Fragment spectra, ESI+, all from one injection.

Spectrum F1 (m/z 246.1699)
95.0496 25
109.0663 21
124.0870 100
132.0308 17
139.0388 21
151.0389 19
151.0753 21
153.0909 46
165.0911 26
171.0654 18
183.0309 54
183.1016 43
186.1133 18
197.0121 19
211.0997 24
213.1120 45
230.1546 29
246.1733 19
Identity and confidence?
Tentative composition C12H24NO4+. Much of the strong signal is not assigned to this ion. Eluted at 1.7 min.

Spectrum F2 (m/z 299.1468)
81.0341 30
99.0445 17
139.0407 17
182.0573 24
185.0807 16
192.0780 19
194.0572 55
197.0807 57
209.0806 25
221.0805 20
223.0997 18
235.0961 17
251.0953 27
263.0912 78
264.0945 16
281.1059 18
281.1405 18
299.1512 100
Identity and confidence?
By mass alone: 99.0445 C5H7O2+. Eluted at 1.8 min.

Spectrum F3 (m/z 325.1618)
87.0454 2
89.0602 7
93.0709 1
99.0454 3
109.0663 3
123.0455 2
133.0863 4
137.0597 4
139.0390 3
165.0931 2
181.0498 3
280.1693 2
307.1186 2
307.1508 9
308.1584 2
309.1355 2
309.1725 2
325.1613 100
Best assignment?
C15H26NaO6+; most likely C15H26O6 as [M+Na]+. No structure assigned. Eluted at 1.8 min.

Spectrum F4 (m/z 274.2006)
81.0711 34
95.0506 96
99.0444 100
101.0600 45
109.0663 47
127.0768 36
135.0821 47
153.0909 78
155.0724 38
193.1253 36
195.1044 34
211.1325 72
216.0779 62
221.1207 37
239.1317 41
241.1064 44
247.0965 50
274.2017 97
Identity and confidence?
Tentative composition C14H28NO4+. This scan alone may not settle the call. Eluted at 1.8 min.

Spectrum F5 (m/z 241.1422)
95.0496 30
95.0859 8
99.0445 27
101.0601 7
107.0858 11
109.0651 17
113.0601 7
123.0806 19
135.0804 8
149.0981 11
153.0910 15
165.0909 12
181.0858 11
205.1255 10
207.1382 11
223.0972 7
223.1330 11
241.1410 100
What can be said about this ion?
By mass alone: 153.0910 C9H13O2+, 113.0601 C6H9O2+, 109.0651 C7H9O+, 107.0858 C8H11+, 101.0601 C5H9O2+, 99.0445 C5H7O2+, 95.0859 C7H11+, 95.0496 C6H7O+. Eluted at 1.9 min.

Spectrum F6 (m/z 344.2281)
85.0290 8 C4H5O2+
87.0446 12 C4H7O2+
89.0602 100 C4H9O2+ (*CCOCCO)
95.0497 7 C6H7O+
99.0456 6
107.0494 17 C7H7O+
123.0442 13 C7H7O2+
133.0860 79
149.0962 7
163.0391 6
163.0775 9
165.0547 7 C9H9O3+ (loss of C5H25NO5)
177.1122 19 C8H17O4+ (*CCOCCOCCOCCO)
187.1079 18
193.0495 13
327.0865 7
327.2013 38 C14H31O8+ (loss of NH3)
328.2054 11
Identity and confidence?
Likely heptaethylene glycol, OCCOCCOCCOCCOCCOCCOCCO (C14H30O8, [M+NH4]+). Class: Organooxygen compounds. Eluted at 1.9 min.
Possible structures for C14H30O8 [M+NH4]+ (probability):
0.90 heptaethylene glycol, OCCOCCOCCOCCOCCOCCOCCO
0.10 something else

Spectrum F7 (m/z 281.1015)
81.0340 67 C5H5O+
95.0506 41
99.0444 81 C5H7O2+ (loss of C9H10O4)
107.0859 27 C8H11+ (loss of C6H6O6)
109.0651 36 C7H9O+ (loss of C7H8O5)
111.0807 24 C7H11O+ (loss of C7H6O5)
123.0438 26 C7H7O2+ (loss of C7H10O4)
147.0824 24
181.0880 28
204.0782 25 C12H12O3+•
205.1222 26
221.0802 50 C12H13O4+ (loss of C2H4O2)
223.0989 26
235.0956 25 C13H15O4+ (loss of CH2O2)
241.0157 24
263.0955 100
265.1422 92
281.1053 54 precursor
Which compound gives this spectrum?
Tentative composition C14H17O6+. Eluted at 1.9 min.

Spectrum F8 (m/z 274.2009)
95.0496 46 C6H7O+ (loss of C8H21NO3)
98.9757 11
99.0444 41 C5H7O2+ (loss of C9H21NO2)
109.0650 19 C7H9O+ (loss of C7H19NO3)
135.0804 10
151.1115 19
153.0909 100
154.0943 11
158.9963 12
169.1221 25 C10H17O2+ (loss of C4H11NO2)
184.0491 18
193.0515 21
193.1251 9
211.1326 90 C12H19O3+ (loss of C2H9NO)
212.1359 17
229.1432 13 C12H21O4+ (loss of C2H7N)
257.0966 9
274.2013 18 precursor
Annotation?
C14H28NO4+; most likely C14H24O4 as [M+NH4]+. No structure assigned. Eluted at 1.9 min.

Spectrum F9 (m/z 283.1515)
95.0496 9 C6H7O+ (loss of C7H17NaO4)
97.0652 4 C6H9O+ (loss of C7H15NaO4)
99.0444 19 C5H7O2+ (loss of C8H17NaO3)
107.0859 4 C8H11+ (loss of C5H13NaO5)
109.0650 7 C7H9O+ (loss of C6H15NaO4)
111.0807 5 C7H11O+ (loss of C6H13NaO4)
119.0857 4 C9H11+ (loss of C4H13NaO5)
123.0806 6
125.0598 5 C7H9O2+ (loss of C6H15NaO3)
165.0911 5 C10H13O2+ (loss of C3H11NaO3)
189.0908 5
205.1254 6
207.1018 5
225.1098 5 C10H18NaO4+ (loss of C3H6O)
247.1327 7
265.1418 27 C13H22NaO4+ (loss of H2O)
266.1456 6
283.1511 100 precursor
Identity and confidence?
C13H24NaO5+; most likely C13H24O5 as [M+Na]+. No structure assigned. This scan alone may not settle the call. Eluted at 2.0 min.

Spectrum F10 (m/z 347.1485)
183.0803 3
185.0807 5 C9H13O4+ (loss of C10H10O2)
211.0752 100 C14H11O2+ (loss of C5H12O4)
212.0785 19
225.0908 13 C15H13O2+ (loss of C4H10O4)
226.0943 3
233.0959 4
249.0907 3
251.1063 12 C17H15O2+ (loss of C2H8O4)
252.1096 3
253.0857 19 C16H13O3+ (loss of C3H10O3)
254.0890 4
257.0957 7 C19H13O+ (loss of H10O5)
269.1167 5 C17H17O3+ (loss of C2H6O3)
275.1063 14 C19H15O2+ (loss of H8O4)
276.1098 4
293.1165 6 C19H17O3+ (loss of 3 H2O)
311.1274 8 C19H19O4+ (loss of 2 H2O)
Identity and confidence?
Tentatively Oc1ccc2cc1-c1cc(ccc1O)CC(O)C(O)CC(O)C(O)C2 or a related isomer (C19H22O6, [M+H]+). Eluted at 2.0 min.
Possible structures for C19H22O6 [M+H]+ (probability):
0.35 Oc1ccc2cc1-c1cc(ccc1O)CC(O)C(O)CC(O)C(O)C2
0.11 Oc1ccc2cc1-c1cc(ccc1O)CC(O)C(O)C(O)CC(O)C2
0.54 something else

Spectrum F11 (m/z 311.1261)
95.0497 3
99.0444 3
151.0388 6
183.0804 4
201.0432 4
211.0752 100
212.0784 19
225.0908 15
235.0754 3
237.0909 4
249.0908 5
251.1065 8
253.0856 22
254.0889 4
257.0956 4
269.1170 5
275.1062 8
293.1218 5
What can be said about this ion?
Candidate ion formulas, none certain: C11H23N2O6S+, score 0.12. Eluted at 2.0 min.

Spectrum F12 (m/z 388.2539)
87.0445 6 C4H7O2+
89.0602 100 C4H9O2+ (*CCOCCO)
90.0635 5
95.0860 11 C7H11+
96.0892 3
113.0598 3
123.0807 6
133.0859 69
134.0891 5
149.0959 8
177.1120 20 C8H17O4+ (*CCOCCOCCOCCO)
189.1270 3
207.1379 9 C13H19O2+ (loss of C3H19NO7)
208.1414 5
221.1388 3
274.0766 4
371.2270 24 C16H35O9+ (loss of NH3)
372.2305 7
Best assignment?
Likely Octaethylene glycol, OCCOCCOCCOCCOCCOCCOCCOCCO (C16H34O9, [M+NH4]+). Class: Organooxygen compounds. Eluted at 2.0 min.
Possible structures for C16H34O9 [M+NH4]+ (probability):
0.87 Octaethylene glycol, OCCOCCOCCOCCOCCOCCOCCOCCO
0.13 something else

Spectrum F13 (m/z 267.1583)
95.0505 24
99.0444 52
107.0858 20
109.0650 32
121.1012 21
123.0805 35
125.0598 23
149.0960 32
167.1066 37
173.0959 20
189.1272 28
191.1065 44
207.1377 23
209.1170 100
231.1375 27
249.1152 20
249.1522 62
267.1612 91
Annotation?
Mass differences fit 2 H2O to 231.1375, C2H4O2 to 207.1377. By mass alone: 125.0598 C7H9O2+, 109.0650 C7H9O+, 107.0858 C8H11+, 99.0444 C5H7O2+. Eluted at 2.0 min.

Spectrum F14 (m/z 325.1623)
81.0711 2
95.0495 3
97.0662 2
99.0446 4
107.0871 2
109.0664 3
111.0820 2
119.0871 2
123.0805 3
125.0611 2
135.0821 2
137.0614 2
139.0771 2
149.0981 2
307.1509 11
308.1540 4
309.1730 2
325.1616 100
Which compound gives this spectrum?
Ion formula C15H26NaO6+; adduct and structure open. This scan alone may not settle the call. Eluted at 2.0 min.

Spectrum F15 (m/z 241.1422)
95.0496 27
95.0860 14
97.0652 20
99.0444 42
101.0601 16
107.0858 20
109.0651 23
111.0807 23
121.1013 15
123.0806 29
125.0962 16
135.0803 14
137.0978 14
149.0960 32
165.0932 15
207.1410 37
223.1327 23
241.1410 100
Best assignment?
Mass differences fit H2O to 223.1327. By mass alone: 111.0807 C7H11O+, 109.0651 C7H9O+, 107.0858 C8H11+, 101.0601 C5H9O2+, 99.0444 C5H7O2+, 97.0652 C6H9O+, 95.0860 C7H11+, 95.0496 C6H7O+. Eluted at 2.0 min.

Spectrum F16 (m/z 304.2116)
97.0652 16 C6H9O+
99.0445 44 C5H7O2+
101.0601 33 C5H9O2+
109.0650 16 C7H9O+ (loss of C8H21NO4)
123.0807 15
125.0977 19
137.0597 22 C8H9O2+ (loss of C7H21NO3)
139.0389 32 C7H7O3+ (loss of C8H23NO2)
143.1068 17 C8H15O2+ (loss of C7H15NO3)
149.0981 43
165.0933 15
189.1275 15 C13H17O+ (loss of C2H13NO4)
205.1252 18
207.1379 100 C13H19O2+ (loss of C2H11NO3)
223.1328 26 C13H19O3+ (loss of C2H11NO2)
225.1484 32 C13H21O3+ (loss of C2H9NO2)
241.1430 18 C13H21O4+ (loss of C2H9NO)
243.1631 21
What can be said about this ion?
C15H30NO5+; most likely C15H26O5 as [M+NH4]+. No structure assigned. This scan alone may not settle the call. Eluted at 2.0 min.

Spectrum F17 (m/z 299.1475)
83.0497 25 C5H7O+
87.0445 39 C4H7O2+
93.0713 24
95.0496 61 C6H7O+
95.0861 28 C7H11+
97.0653 29 C6H9O+
99.0455 75
109.0651 49 C7H9O+ (loss of C7H11N4NaO)
123.0806 41
135.0805 28
153.0909 32 C9H13O2+ (loss of C5H7N4Na)
155.0708 32 C9H10NNa+•
165.0912 25 C10H13O2+ (loss of C4H7N4Na)
181.0883 41 C13H11N+•
198.1306 42
263.1320 30
281.1419 42
299.1495 100 precursor
What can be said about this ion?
Tentative composition C14H20N4NaO2+. This ion alone may not settle the call. Eluted at 2.0 min.

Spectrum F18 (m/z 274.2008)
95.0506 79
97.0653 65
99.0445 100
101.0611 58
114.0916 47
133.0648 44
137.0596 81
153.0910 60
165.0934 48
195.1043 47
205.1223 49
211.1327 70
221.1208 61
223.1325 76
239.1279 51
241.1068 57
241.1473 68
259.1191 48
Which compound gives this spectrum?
Tentative composition C14H28NO4+. Much of the strong signal is not assigned to this ion. Eluted at 2.0 min.

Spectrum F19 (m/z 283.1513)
89.0602 2 C4H9O2+ (loss of C9H15NaO3)
95.0495 3 C6H7O+ (loss of C7H17NaO4)
99.0444 5 C5H7O2+ (loss of C8H17NaO3)
109.0650 3 C7H9O+ (loss of C6H15NaO4)
123.0805 3
125.0598 2 C7H9O2+ (loss of C6H15NaO3)
165.0907 2 C10H13O2+ (loss of C3H11NaO3)
168.0781 2
183.1017 2 C10H15O3+ (loss of C3H9NaO2)
196.0729 3
205.1221 2 C13H17O2+ (loss of H7NaO3)
207.1012 2
209.1169 2 C12H17O3+ (loss of CH7NaO2)
211.0960 2
247.1326 3
265.1411 23 C13H22NaO4+ (loss of H2O)
266.1446 4
283.1512 100 precursor
Annotation?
C13H24NaO5+; most likely C13H24O5 as [M+Na]+. No structure assigned. Eluted at 2.1 min.

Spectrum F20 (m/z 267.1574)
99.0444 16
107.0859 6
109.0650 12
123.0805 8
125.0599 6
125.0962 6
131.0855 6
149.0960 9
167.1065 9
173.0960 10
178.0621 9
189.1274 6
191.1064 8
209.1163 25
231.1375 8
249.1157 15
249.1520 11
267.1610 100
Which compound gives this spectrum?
Mass differences fit 2 H2O to 231.1375. By mass alone: 131.0855 C10H11+, 125.0599 C7H9O2+, 109.0650 C7H9O+, 99.0444 C5H7O2+. Eluted at 2.1 min.

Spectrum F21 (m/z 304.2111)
95.0496 20 C6H7O+
99.0444 49 C5H7O2+
101.0601 30 C5H9O2+
123.0443 21 C7H7O2+ (loss of C8H23NO3)
123.0806 20
125.0961 19
137.0599 44 C8H9O2+ (loss of C7H21NO3)
139.0390 42 C7H7O3+ (loss of C8H23NO2)
143.1066 38 C8H15O2+ (loss of C7H15NO3)
149.0961 44
151.0389 21 C8H7O3+ (loss of C7H23NO2)
153.0930 21
205.1222 24 C13H17O2+ (loss of C2H13NO3)
207.1377 100 C13H19O2+ (loss of C2H11NO3)
223.1328 39 C13H19O3+ (loss of C2H11NO2)
225.1483 62 C13H21O3+ (loss of C2H9NO2)
241.1432 47 C13H21O4+ (loss of C2H9NO)
243.1587 44 C13H23O4+ (loss of C2H7NO)
Identity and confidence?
Tentative composition C15H30NO5+. This scan alone may not settle the call. Eluted at 2.1 min.

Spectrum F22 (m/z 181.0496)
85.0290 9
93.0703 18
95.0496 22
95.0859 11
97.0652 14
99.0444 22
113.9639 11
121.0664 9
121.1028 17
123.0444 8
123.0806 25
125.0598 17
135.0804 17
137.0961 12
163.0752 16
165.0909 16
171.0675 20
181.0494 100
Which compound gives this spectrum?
Ion formula C9H9O4+; adduct and structure open. Possibly formed in the source. Eluted at 2.1 min.

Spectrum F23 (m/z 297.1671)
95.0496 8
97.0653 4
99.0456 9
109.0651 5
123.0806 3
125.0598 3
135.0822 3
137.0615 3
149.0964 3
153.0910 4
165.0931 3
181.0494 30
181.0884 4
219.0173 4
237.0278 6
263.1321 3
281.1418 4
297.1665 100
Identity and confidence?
Tentative composition C14H26NaO5+. This spectrum alone may not be enough to confirm it. Eluted at 2.1 min.

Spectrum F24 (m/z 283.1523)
95.0495 14 C6H7O+ (loss of C7H17NaO4)
99.0444 10 C5H7O2+ (loss of C8H17NaO3)
111.0443 9 C6H7O2+ (loss of C7H17NaO3)
119.0857 8 C9H11+ (loss of C4H13NaO5)
123.0805 14
145.1012 7 C11H13+ (loss of C2H11NaO5)
159.0803 7 C11H11O+ (loss of C2H13NaO4)
159.1167 7 C12H15+ (loss of CH9NaO5)
187.1116 7 C13H15O+ (loss of H9NaO4)
193.0858 9
199.1116 16
217.1221 11
229.1222 7
247.1326 22
251.0855 10
265.1420 49 C13H22NaO4+ (loss of H2O)
266.1457 8
283.1513 100 precursor
Identity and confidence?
Tentative composition C13H24NaO5+. This scan alone may not settle the call. Eluted at 2.2 min.

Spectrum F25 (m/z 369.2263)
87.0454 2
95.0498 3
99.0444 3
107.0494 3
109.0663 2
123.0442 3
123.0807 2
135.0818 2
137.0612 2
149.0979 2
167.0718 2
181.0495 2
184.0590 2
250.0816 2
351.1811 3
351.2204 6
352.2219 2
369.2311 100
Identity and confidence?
By mass alone: 123.0442 C7H7O2+, 107.0494 C7H7O+, 99.0444 C5H7O2+. Eluted at 2.2 min.

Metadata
Listed for the study as a whole: Homo sapiens, environmental samples
Acquired on: Orbitrap (Q-Exactive)
Preparation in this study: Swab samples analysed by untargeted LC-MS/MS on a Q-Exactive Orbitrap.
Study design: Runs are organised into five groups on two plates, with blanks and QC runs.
Sample metadata: material: swab
